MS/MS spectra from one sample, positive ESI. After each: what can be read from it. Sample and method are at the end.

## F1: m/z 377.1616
377.163, 84% "C20H25O7+ precursor"
359.152, 40% "C20H23O6+ loss of H2O"
341.140, 26% "C20H21O5+ loss of 2 H2O"
331.156, 37% "C19H23O5+ loss of CH2O2"
317.140, 27% "C18H21O5+ loss of C2H4O2"
313.145, 34% "C19H21O4+ loss of CH2O2 + H2O"
299.130, 34% "C18H19O4+ loss of C2H6O3"
271.135, 26% "C17H19O3+ loss of C3H6O4"
158.061, 100%
157.102, 26% "C12H13+"
Which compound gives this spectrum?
Ion C20H25O7+, likely [M+H]+ of C20H24O7; structure open. tR 6.0 min.

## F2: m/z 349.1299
349.132, 100% "C18H21O7+ precursor"
331.156, 56%
331.124, 49%
303.156, 53%
303.129, 52%
285.150, 49%
257.119, 43% "C16H17O3+ loss of C2H4O4"
229.123, 56% "C15H17O2+ loss of C3H4O5"
215.107, 53% "C14H15O2+ loss of C4H6O5"
171.118, 41% "C13H15+ loss of C5H6O7"
Annotation?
Ion formula probably C18H21O7+. tR 5.6 min.

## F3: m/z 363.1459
363.143, 28% "C19H23O7+ precursor"
345.173, 21%
345.134, 16% "C19H21O6+ loss of H2O"
317.141, 19% "C18H21O5+ loss of CH2O2"
303.126, 16% "C17H19O5+ loss of C2H4O2"
299.205, 32%
298.203, 100%
119.086, 17% "C9H11+"
110.061, 19%
105.071, 16% "C8H9+"
Which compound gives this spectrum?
Ion C19H23O7+, likely [M+H]+ of C19H22O7; structure open. tR 6.1 min.

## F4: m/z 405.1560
405.156, 100% "C21H25O8+ precursor"
387.143, 67%
359.153, 64% "C20H23O6+ loss of CH2O2"
341.141, 64% "C20H21O5+ loss of CH2O2 + H2O"
313.145, 54% "C19H21O4+ loss of C2H4O4"
299.130, 59% "C18H19O4+ loss of C3H6O4"
123.081, 51%
109.066, 50% "C7H9O+"
107.086, 48% "C8H11+"
83.050, 43% "C5H7O+"
Which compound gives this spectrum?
Ion formula probably C21H25O8+. tR 5.4 min.

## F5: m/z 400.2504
400.250, 100% "C24H34NO4+ precursor"
215.168, 4% "C15H21N+•"
214.160, 2% "C15H20N+ loss of C9H14O4"
190.160, 12% "C13H20N+"
123.081, 2%
117.055, 14% "C5H9O3+"
109.066, 2% "C7H9O+"
103.076, 5% "C5H11O2+"
83.050, 2% "C5H7O+"
59.050, 7% "C3H7O+"
What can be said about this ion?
Ion formula probably C24H34NO4+. A better scan would help confirm this. tR 5.7 min.

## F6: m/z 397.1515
379.261, 61%
379.136, 16%
319.120, 19% "C17H19O6+ loss of C2H6O3"
297.255, 44%
279.244, 100%
173.097, 15% "C12H13O+"
109.066, 17% "C7H9O+"
107.086, 18% "C8H11+"
95.050, 18% "C6H7O+"
83.050, 19% "C5H7O+"
Identity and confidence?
Ion C19H25O9+, likely [M+H]+ of C19H24O9; structure open. tR 5.8 min.

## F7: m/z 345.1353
345.137, 40% "C19H21O6+ precursor"
327.161, 16%
327.125, 15% "C19H19O5+ loss of H2O"
299.162, 17%
299.136, 16%
211.113, 16% "C15H15O+ loss of C4H6O5"
123.118, 17% "C9H15+"
102.092, 100%
95.086, 17% "C7H11+"
81.071, 20% "C6H9+"
Identity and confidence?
Ion formula probably C19H21O6+. tR 5.6 min.

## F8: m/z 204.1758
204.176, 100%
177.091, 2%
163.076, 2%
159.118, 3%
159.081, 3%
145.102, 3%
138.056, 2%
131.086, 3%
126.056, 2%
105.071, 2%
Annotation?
Ion formula C14H22N+; adduct and structure open. tR 5.7 min.

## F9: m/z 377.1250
377.127, 66% "C19H21O8+ precursor"
359.154, 100%
341.141, 48%
331.158, 87%
317.144, 50%
313.146, 84%
299.131, 58% "C18H19O4+ loss of CH2O4"
285.151, 48%
257.118, 47% "C16H17O3+ loss of C3H4O5"
109.066, 48% "C7H9O+"
Identity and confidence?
Ion C19H21O8+, likely [M+H]+ of C19H20O8; structure open. A better scan would help confirm this. tR 5.4 min.

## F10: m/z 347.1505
331.158, 100%
331.120, 78% "C18H19O6+ loss of CH4"
303.162, 73% "C18H23O4+ loss of CO2"
303.126, 77% "C17H19O5+ loss of C2H4O"
285.115, 76% "C17H17O4+ loss of C2H6O2"
243.102, 74% "C15H15O3+ loss of C4H8O3"
229.122, 82%
215.108, 77% "C14H15O2+ loss of C5H8O4"
157.102, 74% "C12H13+ loss of C7H10O6"
107.086, 70% "C8H11+"
Which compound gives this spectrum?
Ion C19H23O6+, likely [M+H]+ of C19H22O6; structure open. tR 5.5 min.

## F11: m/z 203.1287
203.129, 21% "C10H19O4+ precursor"
171.122, 18%
170.118, 100%
153.092, 24% "C9H13O2+ loss of CH6O2"
135.081, 26%
125.097, 82% "C8H13O+ loss of C2H6O3"
107.086, 34% "C8H11+ loss of C2H8O4"
97.102, 64% "C7H13+ loss of C3H6O4"
83.087, 26% "C6H11+ loss of C4H8O4"
55.055, 21% "C4H7+ loss of C6H12O4"
Annotation?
Ion formula C10H19O4+; adduct and structure open. tR 6.1 min.

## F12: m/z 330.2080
330.208, 100% "C20H28NO3+ precursor"
313.146, 3%
299.104, 15%
288.092, 10%
286.218, 3% "C19H28NO+ loss of CO2"
285.150, 3% "C18H21O3+ loss of C2H7N"
165.092, 4% "C10H13O2+ loss of C10H15NO"
157.102, 3% "C12H13+ loss of C8H15NO3"
109.066, 3% "C7H9O+"
107.086, 3% "C8H11+"
Identity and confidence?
Ion formula probably C20H28NO3+. tR 5.8 min.

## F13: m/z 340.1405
294.171, 100%
207.139, 32% "C13H19O2+ loss of C3H3NO5"
203.108, 60% "C13H15O2+ loss of C3H7NO5"
202.123, 37% "C13H16NO+ loss of C3H6O6"
175.112, 64% "C12H15O+ loss of C4H7NO6"
161.097, 35% "C11H13O+ loss of C5H9NO6"
133.102, 32%
119.086, 31% "C9H11+"
95.087, 68% "C7H11+"
80.051, 35% "C5H6N+"
Identity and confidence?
Ion formula C16H22NO7+; adduct and structure open. tR 5.2 min.

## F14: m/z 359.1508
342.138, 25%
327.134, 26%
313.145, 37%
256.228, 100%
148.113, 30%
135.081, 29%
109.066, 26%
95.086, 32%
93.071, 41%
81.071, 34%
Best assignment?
Losses from the precursor: CH2O2 to 313.145. Low-mass fragments fit 148.113 C10H14N+, 109.066 C7H9O+, 95.086 C7H11+, 93.071 C7H9+, 81.071 C6H9+. tR 5.3 min.

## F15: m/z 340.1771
322.133, 75%
294.173, 100% "C16H24NO4+ loss of CH2O2"
248.093, 44%
203.108, 76% "C13H15O2+ loss of C4H11NO4"
175.113, 72% "C12H15O+ loss of C5H11NO5"
161.097, 51% "C11H13O+ loss of C6H13NO5"
157.102, 43% "C12H13+ loss of C5H13NO6"
133.102, 45%
119.086, 58% "C9H11+"
95.087, 74% "C7H11+"
Identity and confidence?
Ion C17H26NO6+, likely [M+H]+ of C17H25NO6; structure open. tR 5.2 min.

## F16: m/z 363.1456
363.150, 100% "C19H23O7+ precursor"
345.136, 59% "C19H21O6+ loss of H2O"
331.167, 76%
317.141, 51% "C18H21O5+ loss of CH2O2"
303.126, 39% "C17H19O5+ loss of C2H4O2"
299.130, 53% "C18H19O4+ loss of CH2O2 + H2O"
289.155, 59%
257.120, 47% "C16H17O3+ loss of C3H6O4"
215.108, 35% "C14H15O2+ loss of C5H8O5"
173.097, 35% "C12H13O+ loss of C7H10O6"
Identity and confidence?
Ion C19H23O7+, likely [M+H]+ of C19H22O7; structure open. tR 5.5 min.

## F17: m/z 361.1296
361.133, 100% "C19H21O7+ precursor"
343.158, 75%
315.159, 49%
315.126, 43%
297.151, 72%
297.114, 40% "C18H17O4+ loss of CH2O2 + H2O"
255.137, 42%
227.107, 36% "C15H15O2+ loss of C4H6O5"
121.066, 38% "C8H9O+"
114.093, 36%
Best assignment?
Ion C19H21O7+, likely [M+H]+ of C19H20O7; structure open. tR 5.2 min.
Candidates for C19H20O7 [M+H]+, with the chance of each: CC12C(=O)OC3CC4c5occc5C(=O)CC4C4(COC1(O)C(O)C4)C32: 10% | none of these: 90%

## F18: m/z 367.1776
367.176, 100% "C19H27O7+ precursor"
349.129, 73%
321.136, 65% "C17H21O6+ loss of C2H6O"
303.124, 63% "C17H19O5+ loss of C2H8O2"
289.109, 54% "C16H17O5+ loss of C3H10O2"
243.102, 43%
215.108, 69% "C14H15O2+ loss of C5H12O5"
187.113, 51% "C13H15O+ loss of C6H12O6"
173.097, 45% "C12H13O+ loss of C7H14O6"
109.066, 47% "C7H9O+"
Identity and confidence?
Ion formula probably C19H27O7+. tR 5.4 min.

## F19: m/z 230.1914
230.191, 100% "C16H24N+ precursor"
203.106, 2%
189.091, 2%
185.133, 4% "C14H17+ loss of C2H7N"
185.097, 3%
171.118, 4% "C13H15+ loss of C3H9N"
159.118, 2% "C12H15+ loss of C4H9N"
157.102, 4% "C12H13+ loss of C4H11N"
155.071, 2%
143.086, 3% "C11H11+ loss of C5H13N"
What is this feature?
Ion formula probably C16H24N+. tR 5.7 min.

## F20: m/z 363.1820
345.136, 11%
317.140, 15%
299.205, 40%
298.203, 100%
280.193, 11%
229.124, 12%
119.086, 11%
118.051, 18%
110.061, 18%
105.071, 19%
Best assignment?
Ion C20H27O6+, likely [M+H]+ of C20H26O6; structure open. Some main peaks are unassigned, so the spectrum may be mixed. tR 6.0 min.

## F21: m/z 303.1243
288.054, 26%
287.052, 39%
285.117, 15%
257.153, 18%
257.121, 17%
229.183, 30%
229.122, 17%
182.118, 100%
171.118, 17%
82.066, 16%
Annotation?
Ion formula probably C17H19O5+. May be an in-source fragment. tR 5.6 min.

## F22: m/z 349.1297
349.130, 100% "C18H21O7+ precursor"
331.156, 90%
331.120, 57% "C18H19O6+ loss of H2O"
303.161, 83%
303.125, 54% "C17H19O5+ loss of CH2O2"
285.150, 68%
257.155, 53%
243.139, 62% "C16H19O2+ loss of C2H2O5"
229.124, 59% "C15H17O2+ loss of C3H4O5"
215.108, 56% "C14H15O2+ loss of C4H6O5"
Annotation?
Ion formula probably C18H21O7+. tR 6.0 min.

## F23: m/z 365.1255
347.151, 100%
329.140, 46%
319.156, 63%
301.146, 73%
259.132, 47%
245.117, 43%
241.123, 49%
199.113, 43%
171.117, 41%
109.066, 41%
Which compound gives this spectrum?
Likely calcium adduct ion: CaC15H26O6Na+. tR 5.5 min.

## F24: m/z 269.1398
251.129, 13% "C14H19O4+ loss of H2O"
223.990, 37%
205.123, 11% "C13H17O2+ loss of CH2O2 + H2O"
169.087, 12% "C9H13O3+ loss of C5H8O2"
165.092, 48% "C10H13O2+ loss of C4H8O3"
123.081, 25%
121.102, 11%
109.066, 15% "C7H9O+ loss of C7H12O4"
95.050, 13% "C6H7O+ loss of C8H14O4"
58.066, 100%
Best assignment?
Ion formula C14H21O5+; adduct and structure open. tR 5.8 min.

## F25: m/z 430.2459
430.250, 43% "C21H36NO8+ precursor"
259.155, 9% "C13H23O5+ loss of C8H13NO3"
217.127, 10%
216.124, 100% "C10H18NO4+"
159.066, 25% "C7H11O4+ from *CCOC(=O)CCC(=O)OC"
123.118, 27% "C9H15+"
115.040, 16% "C5H7O3+ from *C(=O)CCC(=O)OC"
102.092, 9% "C5H12NO+"
84.082, 10% "C5H10N+ tetrahydropyridinium (piperidine type)"
81.071, 15% "C6H9+"
Annotation?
[M+H]+ of C21H35NO8, probably COC(=O)CCC(=O)OCCN1C(C)(C)CC(OC(=O)CCC(=O)OC)CC1(C)C. tR 5.3 min.
Candidates for C21H35NO8 [M+H]+, with the chance of each: COC(=O)CCC(=O)OCCN1C(C)(C)CC(OC(=O)CCC(=O)OC)CC1(C)C: 74% | none of these: 26%

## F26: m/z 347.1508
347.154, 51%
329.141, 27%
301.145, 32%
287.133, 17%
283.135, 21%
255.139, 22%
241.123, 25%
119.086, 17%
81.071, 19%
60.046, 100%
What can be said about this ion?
Losses from the precursor: H2O to 329.141, CH2O2 to 301.145, CH2O2 + H2O to 283.135. Low-mass fragments fit 119.086 C9H11+, 81.071 C6H9+, 60.046 C2H6NO+. Formula candidates: C20H19N4O2+ (96% of fragment height). tR 5.8 min.

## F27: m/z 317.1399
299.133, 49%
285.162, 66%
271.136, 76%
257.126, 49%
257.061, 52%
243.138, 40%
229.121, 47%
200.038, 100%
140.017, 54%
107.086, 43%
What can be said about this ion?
Ion formula C18H21O5+; adduct and structure open. tR 5.5 min.

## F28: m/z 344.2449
344.244, 33% "C18H34NO5+ precursor"
300.233, 9%
299.131, 4%
123.118, 18% "C9H15+"
119.035, 3%
102.092, 100% "C5H12NO+"
101.024, 5% "C4H5O3+"
84.082, 4%
81.071, 9% "C6H9+"
62.061, 7% "C2H8NO+"
Best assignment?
Ion C18H34NO5+, likely [M+H]+ of C18H33NO5; structure open. tR 5.2 min.

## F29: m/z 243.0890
243.088, 100% "C12H11N4O2+ precursor"
216.102, 3%
216.078, 18% "C11H10N3O2+ loss of HCN"
200.083, 3% "C11H10N3O+ loss of HNCO"
198.067, 2% "C11H8N3O+ loss of CH3NO"
197.134, 4%
172.088, 17% "C10H10N3+ loss of C2HNO2"
165.092, 2%
151.076, 3%
123.081, 4%
What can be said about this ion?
Likely lumichrome, Cc1cc2nc3[nH]c(=O)[nH]c(=O)c3nc2cc1C or a close isomer (C12H10N4O2, [M+H]+). tR 5.8 min.
Candidates for C12H10N4O2 [M+H]+, with the chance of each: lumichrome, Cc1cc2nc3[nH]c(=O)[nH]c(=O)c3nc2cc1C: 25% | none of these: 75%

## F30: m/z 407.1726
407.174, 100% "C21H27O8+ precursor"
389.170, 71%
389.126, 43%
371.153, 44% "C21H23O6+ loss of 2 H2O"
343.156, 61% "C20H23O5+ loss of CH2O2 + H2O"
297.150, 45% "C19H21O3+ loss of C2H6O5"
157.102, 44% "C12H13+"
135.081, 45%
109.066, 48% "C7H9O+"
83.050, 52% "C5H7O+"
Best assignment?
Ion formula probably C21H27O8+. tR 5.4 min.

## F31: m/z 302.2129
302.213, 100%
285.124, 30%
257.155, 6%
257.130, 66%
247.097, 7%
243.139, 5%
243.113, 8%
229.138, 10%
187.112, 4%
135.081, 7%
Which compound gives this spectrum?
Ion formula probably C19H28NO2+. Some main peaks are unassigned, so the spectrum may be mixed. tR 5.9 min.

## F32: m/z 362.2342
362.235, 100% "C21H32NO4+ precursor"
345.142, 10%
317.141, 6%
299.132, 5%
271.135, 6%
257.119, 6%
215.107, 4%
177.092, 5% "C11H13O2+ loss of C10H19NO2"
114.092, 6% "C6H12NO+"
107.086, 5% "C8H11+"
What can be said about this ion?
Ion formula probably C21H32NO4+. tR 5.2 min.

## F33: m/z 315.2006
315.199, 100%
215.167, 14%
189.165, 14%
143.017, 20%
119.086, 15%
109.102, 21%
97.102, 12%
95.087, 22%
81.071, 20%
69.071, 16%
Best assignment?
Low-mass fragments fit 109.102 C8H13+, 97.102 C7H13+, 95.087 C7H11+, 81.071 C6H9+, 69.071 C5H9+. tR 6.0 min.

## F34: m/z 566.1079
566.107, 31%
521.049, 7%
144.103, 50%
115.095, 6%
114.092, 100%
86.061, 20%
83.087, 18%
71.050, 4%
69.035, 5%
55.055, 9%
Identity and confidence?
Low-mass fragments fit 114.092 C6H12NO+, 86.061 C4H8NO+, 83.087 C6H11+, 55.055 C4H7+. tR 6.1 min.

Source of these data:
Listed for the study as a whole: Synechococcus, environmental samples
Acquired on: Q Exactive
Method: Pos mode, MS2
Study: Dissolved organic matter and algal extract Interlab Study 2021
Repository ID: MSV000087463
